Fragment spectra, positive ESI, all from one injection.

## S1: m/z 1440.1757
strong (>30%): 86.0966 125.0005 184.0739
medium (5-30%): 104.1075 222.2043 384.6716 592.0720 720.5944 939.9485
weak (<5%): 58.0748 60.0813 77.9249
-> Probably PE O-35:0, C40H82NO7P, as [2M+H]+. This ion alone may not settle the call. Estimated probability 0.82. It comes off at 9.4 min.
Assigned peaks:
- 60.0813 C3H10N+
- 86.0966 C5H12N+
- 104.1075 C5H14NO+
- 125.0005 C2H6O4P+
- 184.0739 C5H15NO4P+

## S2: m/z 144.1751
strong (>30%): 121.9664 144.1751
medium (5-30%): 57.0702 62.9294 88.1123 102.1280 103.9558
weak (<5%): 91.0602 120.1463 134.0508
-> Tentative composition C9H22N+. Some main peaks are unassigned, so the spectrum may be mixed. It comes off at 9.3 min.

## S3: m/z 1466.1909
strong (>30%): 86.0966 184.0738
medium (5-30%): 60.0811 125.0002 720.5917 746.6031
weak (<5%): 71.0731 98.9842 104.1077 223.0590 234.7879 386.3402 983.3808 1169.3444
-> Low-mass fragments fit 86.0966 C5H12N+, 60.0811 C3H10N+. It comes off at 9.4 min.

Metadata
Organism or sample type: Homo sapiens
Acquired on: Q Exactive
Treatment: before Trikafta
Clinical group: cystic fibrosis
Project: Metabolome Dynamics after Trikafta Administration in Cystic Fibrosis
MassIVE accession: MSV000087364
